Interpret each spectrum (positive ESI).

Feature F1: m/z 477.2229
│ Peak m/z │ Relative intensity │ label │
│ 81.0689 │ 104 │ C6H9+ │
│ 133.0608 │ 980 │ C4H9N2O3+ │
│ 137.1322 │ 1000 │ C10H17+ │
│ 209.0443 │ 204 │ C10H9O5+ │
│ 324.0714 │ 325 │ C14H14NO8+ (loss of C10H19N) │
│ 341.0977 │ 112 │ C14H17N2O8+ (loss of C10H16) │
│ 345.1686 │ 117 │ C20H25O5+ (loss of C4H8N2O3) │
│ 414.1906 │ 86 │ C23H28NO6+ (loss of CH5NO2) │
│ 460.1974 │ 137 │ C24H30NO8+ (loss of NH3) │
│ 477.2232 │ 881 │ C24H33N2O8+ (precursor) │
ID: Ion C24H33N2O8+, likely [M+H]+ of C24H32N2O8; structure open. This scan alone may not settle the call. RT 105 s.

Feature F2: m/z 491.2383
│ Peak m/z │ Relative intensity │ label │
│ 129.0657 │ 63 │ C5H9N2O2+ │
│ 137.1320 │ 470 │ C10H17+ │
│ 147.0763 │ 439 │ C5H11N2O3+ │
│ 209.0440 │ 218 │ C10H9O5+ │
│ 337.1038 │ 80 │ C15H17N2O7+ (loss of C10H18O) │
│ 338.0880 │ 143 │ C15H16NO8+ (loss of C10H19N) │
│ 355.1115 │ 175 │ C15H19N2O8+ (loss of C10H16) │
│ 446.2181 │ 59 │ C24H32NO7+ (loss of CH3NO) │
│ 474.2105 │ 66 │ C25H32NO8+ (loss of NH3) │
│ 491.2389 │ 1000 │ C25H35N2O8+ (precursor) │
ID: Tentative composition C25H35N2O8+. Class: Carboxylic acids and derivatives. RT 105 s.

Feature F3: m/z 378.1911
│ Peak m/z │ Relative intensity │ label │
│ 143.0848 │ 662 │ C11H11+ │
│ 155.0848 │ 1000 │ C12H11+ │
│ 167.0856 │ 597 │ C13H11+ │
│ 168.0927 │ 411 │ C13H12+• │
│ 169.1008 │ 774 │ C13H13+ │
│ 181.0991 │ 419 │  │
│ 182.1089 │ 532 │ C14H14+• │
│ 183.1162 │ 655 │ C14H15+ (loss of C6H13NO6) │
│ 195.1166 │ 432 │ C15H15+ (loss of C5H13NO6) │
│ 197.1320 │ 586 │ C15H17+ (loss of C5H11NO6) │
ID: Ion C20H28NO6+, likely [M+NH4]+ of C20H24O6; structure open. RT 109 s.

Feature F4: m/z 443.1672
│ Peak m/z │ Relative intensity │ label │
│ 399.1777 │ 996 │ C21H28NaO6+ (loss of CO2) │
│ 400.1811 │ 38 │  │
│ 443.1669 │ 1000 │ C22H28NaO8+ (precursor) │
ID: Tentative composition C22H28NaO8+. This scan alone may not settle the call. RT 111 s.

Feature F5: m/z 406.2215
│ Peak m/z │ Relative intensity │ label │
│ 62.0595 │ 96 │ C2H8NO+ │
│ 137.1325 │ 1000 │ C10H17+ │
│ 151.0385 │ 181 │ C8H7O3+ │
│ 183.0650 │ 153 │ C9H11O4+ │
│ 195.0658 │ 102 │ C10H11O4+ │
│ 209.0440 │ 200 │ C10H9O5+ (loss of C12H23NO) │
│ 270.0972 │ 833 │ C12H16NO6+ (loss of C10H16) │
│ 285.1465 │ 71 │ C18H21O3+ (loss of C4H11NO3) │
│ 302.1452 │ 64 │  │
│ 406.2226 │ 910 │ C22H32NO6+ (precursor) │
ID: Ion C22H32NO6+, likely [M+H]+ of C22H31NO6; structure open. Class: Prenol lipids. RT 112 s.

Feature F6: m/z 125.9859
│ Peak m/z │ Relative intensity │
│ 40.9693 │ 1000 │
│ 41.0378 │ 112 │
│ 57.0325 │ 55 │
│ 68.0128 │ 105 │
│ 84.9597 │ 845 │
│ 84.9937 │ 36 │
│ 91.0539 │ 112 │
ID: Reads as inorganic or metal-containing ion. This scan alone may not settle the call. RT 113 s.

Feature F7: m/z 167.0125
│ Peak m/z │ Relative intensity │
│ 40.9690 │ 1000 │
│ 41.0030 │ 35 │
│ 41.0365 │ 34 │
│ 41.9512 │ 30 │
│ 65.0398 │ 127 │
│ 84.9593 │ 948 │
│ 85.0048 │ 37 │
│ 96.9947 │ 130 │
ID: Reads as inorganic or metal-containing ion. RT 114 s.

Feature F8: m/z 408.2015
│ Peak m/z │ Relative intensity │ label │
│ 143.0849 │ 463 │ C11H11+ │
│ 186.2220 │ 1000 │  │
│ 187.2253 │ 782 │  │
│ 197.1313 │ 541 │ C15H17+ │
│ 225.1264 │ 442 │ C16H17O+ (loss of C5H13NO6) │
│ 229.1219 │ 749 │ C15H17O2+ (loss of C6H13NO5) │
│ 253.1206 │ 932 │  │
│ 281.1162 │ 676 │ C18H17O3+ (loss of C3H13NO4) │
│ 285.1487 │ 598 │ C18H21O3+ (loss of C3H9NO4) │
│ 299.1273 │ 713 │ C18H19O4+ (loss of C3H11NO3) │
ID: Tentative composition C21H30NO7+. RT 114 s.

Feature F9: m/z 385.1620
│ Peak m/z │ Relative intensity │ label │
│ 297.1822 │ 122 │  │
│ 341.1724 │ 1000 │ C19H26NaO4+ (loss of CO2) │
│ 385.1620 │ 150 │ C20H26NaO6+ (precursor) │
ID: Tentative composition C20H26NaO6+. This scan alone may not settle the call. RT 115 s.

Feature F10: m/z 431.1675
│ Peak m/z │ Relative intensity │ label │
│ 69.0444 │ 33 │  │
│ 203.0313 │ 128 │ C9H8NaO4+ │
│ 204.0384 │ 330 │ C9H9NaO4+• │
│ 262.0446 │ 509 │  │
│ 263.0514 │ 62 │ C11H12NaO6+ (loss of C10H16O2) │
│ 275.0483 │ 58 │  │
│ 279.0436 │ 32 │  │
│ 329.1324 │ 36 │  │
│ 399.1403 │ 1000 │ C20H24NaO7+ (loss of CH4O) │
ID: Ion C21H28NaO8+, likely [M+Na]+ of C21H28O8; structure open. RT 115 s.

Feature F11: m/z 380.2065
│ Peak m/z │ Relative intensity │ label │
│ 143.0850 │ 150 │ C11H11+ │
│ 145.1008 │ 135 │ C11H13+ │
│ 157.1010 │ 117 │ C12H13+ │
│ 169.1006 │ 256 │ C13H13+ │
│ 182.1087 │ 347 │ C14H14+• │
│ 196.1244 │ 281 │ C15H16+• │
│ 197.1319 │ 640 │ C15H17+ (loss of C5H13NO6) │
│ 211.1478 │ 1000 │ C16H19+ (loss of C4H11NO6) │
│ 217.0848 │ 179 │ C13H13O3+ (loss of C7H17NO3) │
│ 239.1423 │ 224 │ C17H19O+ (loss of C3H11NO5) │
ID: Tentative composition C20H30NO6+. RT 116 s.

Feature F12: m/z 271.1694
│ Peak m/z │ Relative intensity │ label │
│ 70.9793 │ 206 │  │
│ 91.0531 │ 286 │ C7H7+ (loss of C11H16O2) │
│ 153.0702 │ 182 │ C12H9+ (loss of C6H14O2) │
│ 154.0787 │ 228 │  │
│ 156.0906 │ 263 │  │
│ 165.0707 │ 217 │  │
│ 167.0842 │ 404 │ C13H11+ (loss of C5H12O2) │
│ 169.1003 │ 331 │ C13H13+ (loss of C5H10O2) │
│ 181.1000 │ 1000 │ C14H13+ (loss of C4H10O2) │
│ 196.1244 │ 218 │ C15H16+• │
ID: Ion C18H23O2+, likely [M+H]+ of C18H22O2; structure open. RT 117 s.

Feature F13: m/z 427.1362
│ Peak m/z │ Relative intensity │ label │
│ 324.1321 │ 35 │  │
│ 351.1203 │ 121 │  │
│ 355.1506 │ 83 │  │
│ 383.1466 │ 1000 │ C20H24NaO6+ (loss of CO2) │
│ 383.2444 │ 31 │  │
│ 384.1508 │ 50 │  │
│ 399.1417 │ 105 │ C20H24NaO7+ (loss of CO) │
│ 427.1364 │ 651 │ C21H24NaO8+ (precursor) │
ID: Ion C21H24NaO8+, likely [M+Na]+ of C21H24O8; structure open. RT 117 s.

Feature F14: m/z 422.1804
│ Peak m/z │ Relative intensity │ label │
│ 169.1008 │ 377 │ C13H13+ │
│ 211.1100 │ 262 │ C15H15O+ │
│ 223.0758 │ 426 │ C15H11O2+ (loss of C6H17NO6) │
│ 239.1085 │ 497 │  │
│ 241.0856 │ 783 │ C15H13O3+ (loss of C6H15NO5) │
│ 241.1194 │ 289 │  │
│ 253.1223 │ 305 │ C17H17O2+ (loss of C4H11NO6) │
│ 255.1009 │ 796 │ C16H15O3+ (loss of C5H13NO5) │
│ 283.0967 │ 404 │  │
│ 301.1067 │ 1000 │ C17H17O5+ (loss of C4H11NO3) │
ID: Tentative composition C21H28NO8+. RT 118 s.

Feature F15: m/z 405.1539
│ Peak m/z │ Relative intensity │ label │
│ 105.0696 │ 313 │ C8H9+ │
│ 197.0940 │ 346 │ C14H13O+ │
│ 239.1050 │ 323 │ C16H15O2+ (loss of C5H10O6) │
│ 241.0860 │ 456 │ C15H13O3+ (loss of C6H12O5) │
│ 255.1001 │ 388 │ C16H15O3+ (loss of C5H10O5) │
│ 299.1272 │ 370 │ C18H19O4+ (loss of C3H6O4) │
│ 301.1065 │ 1000 │ C17H17O5+ (loss of C4H8O3) │
│ 338.7406 │ 254 │  │
│ 345.1340 │ 233 │ C19H21O6+ (loss of C2H4O2) │
│ 405.1531 │ 337 │ C21H25O8+ (precursor) │
ID: Tentative composition C21H25O8+. RT 119 s.

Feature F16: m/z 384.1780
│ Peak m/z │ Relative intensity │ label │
│ 145.0237 │ 94 │  │
│ 160.0846 │ 94 │  │
│ 188.0316 │ 1000 │ C8H7NNaO3+ (loss of C12H20O2) │
│ 189.0355 │ 137 │  │
│ 204.0393 │ 429 │ C9H9NaO4+• │
│ 219.0485 │ 68 │  │
ID: Ion C20H27NNaO5+, likely [M+Na]+ of C20H27NO5; structure open. This ion alone may not settle the call. RT 120 s.

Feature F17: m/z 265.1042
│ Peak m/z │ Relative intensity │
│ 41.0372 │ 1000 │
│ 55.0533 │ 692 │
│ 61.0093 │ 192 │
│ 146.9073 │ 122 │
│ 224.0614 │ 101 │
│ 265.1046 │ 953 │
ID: Tentative composition C12H18NaO5+. This scan alone may not settle the call. RT 121 s.

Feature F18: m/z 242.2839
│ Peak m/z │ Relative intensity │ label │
│ 41.0375 │ 145 │ C3H5+ │
│ 43.0540 │ 519 │ C3H7+ (loss of C13H29N) │
│ 55.0175 │ 141 │  │
│ 57.0695 │ 1000 │ C4H9+ (loss of C12H27N) │
│ 58.0719 │ 99 │  │
│ 71.0853 │ 332 │ C5H11+ (loss of C11H25N) │
│ 82.9576 │ 99 │  │
│ 85.1014 │ 192 │ C6H13+ (loss of C10H23N) │
│ 113.0586 │ 155 │  │
│ 242.2800 │ 158 │  │
ID: Composition C16H36N+; not identified further. Class: Organonitrogen compounds. This scan alone may not settle the call. RT 123 s.

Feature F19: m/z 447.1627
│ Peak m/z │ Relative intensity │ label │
│ 83.0489 │ 884 │ C5H7O+ │
│ 89.0591 │ 163 │ C4H9O2+ │
│ 109.0642 │ 84 │ C7H9O+ │
│ 111.0413 │ 1000 │ C4H8NaO2+ │
│ 123.0417 │ 198 │ C5H8NaO2+ │
│ 209.0818 │ 817 │  │
│ 215.0660 │ 109 │ C11H12NaO3+ │
│ 303.0820 │ 218 │ C14H16NaO6+ (loss of C7H12O3) │
│ 347.1096 │ 362 │  │
│ 447.1605 │ 87 │ C21H28NaO9+ (precursor) │
ID: Ion C21H28NaO9+, likely [M+Na]+ of C21H28O9; structure open. RT 123 s.
Possible structures for C21H28O9 [M+Na]+ (probability): 16% CC=C(C)C(=O)OC(c1cc(OC)c2c(c1)OCO2)C(C)OC(=O)C(C)(O)C(C)O (in silico) | 84% not listed

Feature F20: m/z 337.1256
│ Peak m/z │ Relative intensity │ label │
│ 59.0486 │ 113 │ C3H7O+ │
│ 67.0530 │ 109 │ C5H7+ │
│ 83.0859 │ 112 │ C6H11+ │
│ 167.0321 │ 351 │  │
│ 186.2202 │ 108 │  │
│ 193.0817 │ 87 │ C9H14NaO3+ (loss of C6H8O4) │
│ 215.1425 │ 70 │  │
│ 265.1035 │ 575 │ C12H18NaO5+ (loss of C3H4O2) │
│ 266.1082 │ 84 │  │
│ 337.1256 │ 1000 │ C15H22NaO7+ (precursor) │
ID: Ion C15H22NaO7+, likely [M+Na]+ of C15H22O7; structure open. This scan alone may not settle the call. RT 126 s.

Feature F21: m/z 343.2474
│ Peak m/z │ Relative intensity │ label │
│ 43.0539 │ 342 │ C3H7+ │
│ 55.0538 │ 1000 │ C4H7+ │
│ 57.0330 │ 378 │ C3H5O+ │
│ 57.0698 │ 256 │ C4H9+ │
│ 67.0538 │ 365 │ C5H7+ │
│ 69.0692 │ 644 │ C5H9+ │
│ 81.0696 │ 324 │ C6H9+ │
│ 83.0855 │ 483 │ C6H11+ │
│ 93.0701 │ 256 │ C7H9+ │
│ 97.0652 │ 239 │ C6H9O+ │
ID: Ion C19H35O5+, likely [M+H]+ of C19H34O5; structure open. This scan alone may not settle the call. RT 127 s.

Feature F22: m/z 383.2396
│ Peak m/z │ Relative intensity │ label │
│ 44.0474 │ 593 │  │
│ 56.9635 │ 818 │  │
│ 69.0702 │ 963 │ C5H9+ │
│ 79.0518 │ 592 │  │
│ 108.0880 │ 628 │  │
│ 115.0521 │ 717 │  │
│ 119.0120 │ 995 │  │
│ 191.0840 │ 941 │  │
│ 235.1528 │ 1000 │ C11H23O5+ (loss of C8H13NaO) │
│ 261.1671 │ 562 │ C13H25O5+ (loss of C6H11NaO) │
ID: Tentatively the lipid MG 16:1;O2 (C19H36O6, [M+Na]+). This ion alone may not settle the call. RT 127 s.

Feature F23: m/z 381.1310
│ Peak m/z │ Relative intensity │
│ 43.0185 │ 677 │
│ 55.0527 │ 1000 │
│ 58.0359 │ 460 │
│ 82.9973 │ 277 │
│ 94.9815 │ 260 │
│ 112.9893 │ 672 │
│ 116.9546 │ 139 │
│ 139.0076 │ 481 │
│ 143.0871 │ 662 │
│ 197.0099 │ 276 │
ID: Tentative composition C20H22NaO6+. This scan alone may not settle the call. Much of the strong signal is not assigned to this ion. RT 130 s.

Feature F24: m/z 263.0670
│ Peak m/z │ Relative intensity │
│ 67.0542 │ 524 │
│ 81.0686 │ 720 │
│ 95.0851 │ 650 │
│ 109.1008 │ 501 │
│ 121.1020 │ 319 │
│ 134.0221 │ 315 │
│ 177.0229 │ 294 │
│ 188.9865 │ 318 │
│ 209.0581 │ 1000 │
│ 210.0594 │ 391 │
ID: Tentative composition C15H12NaO3+. This scan alone may not settle the call. Much of the strong signal is not assigned to this ion. RT 133 s.

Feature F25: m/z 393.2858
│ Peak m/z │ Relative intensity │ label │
│ 57.0695 │ 1000 │ C4H9+ (*C(C)(C)C) │
│ 125.0705 │ 129 │ C6H9N2O+ │
│ 208.1440 │ 70 │ C11H18N3O+ (loss of C10H19NO2) │
│ 209.1281 │ 304 │ C11H17N2O2+ (loss of C10H20N2O) │
│ 218.1282 │ 131 │ C12H16N3O+ (loss of C9H21NO2) │
│ 275.1750 │ 162 │ C16H23N2O2+ (*c1cc(NC(=O)C(C)(C)C)cc(NC(=O)C(C)(C)C)c1) │
│ 292.2029 │ 260 │  │
│ 293.1852 │ 127 │ C16H25N2O3+ (loss of C5H12N2) │
│ 302.1866 │ 263 │ C19H26O3+• │
│ 376.2590 │ 338 │ C21H34N3O3+ (loss of NH3) │
ID: Likely CC(C)(C)C(=O)Nc1cc(NC(=O)C(C)(C)C)cc(NC(=O)C(C)(C)C)c1 (C21H33N3O3, [M+NH4]+). RT 135 s.
Possible structures for C21H33N3O3 [M+NH4]+ (probability): 71% CC(C)(C)C(=O)Nc1cc(NC(=O)C(C)(C)C)cc(NC(=O)C(C)(C)C)c1 | 4% CC(C)(C)C(=O)Nc1cccc(NC(=O)C(C)(C)C)c1NC(=O)C(C)(C)C | 25% not listed

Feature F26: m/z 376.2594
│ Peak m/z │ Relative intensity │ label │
│ 41.0383 │ 81 │ C3H5+ │
│ 57.0697 │ 1000 │ C4H9+ (*C(C)(C)C) │
│ 125.0706 │ 79 │ C6H9N2O+ │
│ 126.0553 │ 77 │ C6H8NO2+ │
│ 208.1445 │ 40 │  │
│ 209.1279 │ 110 │ C11H17N2O2+ (loss of C10H17NO) │
│ 218.1288 │ 166 │ C12H16N3O+ (loss of C9H18O2) │
│ 275.1752 │ 161 │ C16H23N2O2+ (*c1cc(NC(=O)C(C)(C)C)cc(NC(=O)C(C)(C)C)c1) │
│ 292.2024 │ 78 │  │
│ 293.1837 │ 39 │  │
ID: Likely CC(C)(C)C(=O)Nc1cc(NC(=O)C(C)(C)C)cc(NC(=O)C(C)(C)C)c1 (C21H33N3O3, [M+H]+). Class: Benzene and substituted derivatives. RT 135 s.
Possible structures for C21H33N3O3 [M+H]+ (probability): 72% CC(C)(C)C(=O)Nc1cc(NC(=O)C(C)(C)C)cc(NC(=O)C(C)(C)C)c1 | 28% not listed

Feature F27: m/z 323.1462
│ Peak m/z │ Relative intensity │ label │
│ 43.0176 │ 20 │ C2H3O+ │
│ 43.0553 │ 16 │ C3H7+ │
│ 83.0487 │ 40 │ C5H7O+ │
│ 98.9750 │ 21 │  │
│ 127.0065 │ 31 │  │
│ 139.0069 │ 106 │  │
│ 170.0734 │ 15 │  │
│ 189.0897 │ 69 │ C12H13O2+ (loss of C3H11NaO4) │
│ 251.1254 │ 227 │  │
│ 323.1465 │ 1000 │ C15H24NaO6+ (precursor) │
ID: Tentative composition C15H24NaO6+. RT 135 s.
Possible structures for C15H24O6 [M+Na]+ (probability): 15% 2-[2-(2-prop-2-enoyloxypropoxy)propoxy]propyl prop-2-enoate, C=CC(=O)OCC(C)OCC(C)OCC(C)OC(=O)C=C | 8% C=CC(=O)OC(C)COCC(C)OCC(C)OC(=O)C=C | 77% not listed

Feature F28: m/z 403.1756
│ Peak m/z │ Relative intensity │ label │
│ 239.1429 │ 78 │ C17H19O+ (loss of C5H8O6) │
│ 265.1221 │ 158 │ C18H17O2+ (loss of C4H10O5) │
│ 283.1330 │ 445 │ C18H19O3+ (loss of C4H8O4) │
│ 297.1482 │ 193 │ C19H21O3+ (loss of C3H6O4) │
│ 311.1274 │ 380 │ C19H19O4+ (loss of C3H8O3) │
│ 315.1585 │ 73 │ C19H23O4+ (loss of C3H4O3) │
│ 325.1432 │ 227 │ C20H21O4+ (loss of C2H6O3) │
│ 343.1541 │ 1000 │ C20H23O5+ (loss of C2H4O2) │
│ 371.1487 │ 235 │ C21H23O6+ (loss of CH4O) │
│ 403.1755 │ 310 │ C22H27O7+ (precursor) │
ID: Tentative composition C22H27O7+. RT 136 s.
Possible structures for C22H26O7 [M+H]+ (probability): 20% C=C1CC23CC1CCC2C12OC(=O)C(C)(C4OC4C1OC(C)=O)C2C3C(=O)OC | 9% COC(=O)C1C2C3(CCC(OC(C)=O)C2(C)C(=O)O3)C2CCC3=C(C)C(=O)C12C3 | 4% C=C1CC23CC1(OC(C)=O)CCC2C12CCC(=O)C(C)(C(=O)O1)C2C3C(=O)OC | 67% not listed

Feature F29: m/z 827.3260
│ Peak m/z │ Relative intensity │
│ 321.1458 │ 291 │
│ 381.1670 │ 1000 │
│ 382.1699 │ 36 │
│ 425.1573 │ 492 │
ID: Tentative composition C44H52NaO14+. RT 137 s.

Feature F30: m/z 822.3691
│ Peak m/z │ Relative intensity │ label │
│ 283.1322 │ 76 │ C18H19O3+ │
│ 285.1491 │ 55 │ C18H21O3+ │
│ 297.1479 │ 56 │ C19H21O3+ │
│ 311.1274 │ 161 │ C19H19O4+ │
│ 315.1585 │ 47 │ C19H23O4+ │
│ 343.1538 │ 299 │ C20H23O5+ │
│ 371.1488 │ 205 │ C21H23O6+ │
│ 375.1795 │ 45 │ C21H27O6+ │
│ 403.1741 │ 133 │ C22H27O7+ │
│ 420.2011 │ 1000 │ C22H30NO7+ │
ID: Ion C44H56NO14+, likely [2M+NH4]+ of C22H26O7; structure open. This ion alone may not settle the call. RT 138 s.

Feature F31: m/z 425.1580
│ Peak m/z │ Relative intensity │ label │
│ 211.1473 │ 46 │ C16H19+ │
│ 227.0643 │ 39 │  │
│ 229.1187 │ 33 │  │
│ 251.0678 │ 68 │  │
│ 253.0824 │ 43 │ C14H14NaO3+ (loss of C8H12O4) │
│ 255.1748 │ 54 │ C18H23O+ (loss of C4H3NaO6) │
│ 321.1459 │ 537 │  │
│ 381.1669 │ 1000 │ C21H26NaO5+ (loss of CO2) │
│ 382.1692 │ 73 │  │
│ 425.1564 │ 225 │ C22H26NaO7+ (precursor) │
ID: Tentative composition C22H26NaO7+. This scan alone may not settle the call. RT 140 s.

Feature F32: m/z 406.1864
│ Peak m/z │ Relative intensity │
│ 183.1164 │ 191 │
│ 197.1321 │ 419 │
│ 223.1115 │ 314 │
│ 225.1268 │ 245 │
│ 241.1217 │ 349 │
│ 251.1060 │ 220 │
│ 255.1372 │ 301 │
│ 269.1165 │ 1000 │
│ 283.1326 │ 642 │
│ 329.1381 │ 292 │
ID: Likely calcium adduct ion: CaC17H34O8+. RT 140 s.

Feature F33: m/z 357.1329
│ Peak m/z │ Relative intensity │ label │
│ 43.0543 │ 349 │ C3H7+ │
│ 55.0532 │ 499 │ C4H7+ │
│ 154.0772 │ 422 │ C12H10+• │
│ 167.0869 │ 590 │  │
│ 181.1022 │ 1000 │  │
│ 182.1089 │ 294 │ C14H14+• │
│ 192.0935 │ 535 │ C15H12+• │
│ 209.0950 │ 770 │ C15H13O+ (loss of C5H8O5) │
│ 227.0685 │ 685 │ C14H11O3+ (loss of C6H10O3) │
│ 283.1324 │ 346 │ C18H19O3+ (loss of C2H2O3) │
ID: Ion C20H21O6+, likely [M+H]+ of C20H20O6; structure open. RT 142 s.

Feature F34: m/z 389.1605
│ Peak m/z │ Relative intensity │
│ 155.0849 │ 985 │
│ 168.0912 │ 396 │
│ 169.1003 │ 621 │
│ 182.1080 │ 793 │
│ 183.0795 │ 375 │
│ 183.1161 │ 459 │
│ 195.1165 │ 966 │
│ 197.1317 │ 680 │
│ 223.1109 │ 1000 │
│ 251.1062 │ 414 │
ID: Likely calcium adduct ion: CaC18H27N3O4+. RT 143 s.

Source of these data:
Organism or sample type: Thapsia garganica
Preparation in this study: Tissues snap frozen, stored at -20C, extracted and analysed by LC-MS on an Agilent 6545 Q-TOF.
Project: Thapsia Chemical Defense
MassIVE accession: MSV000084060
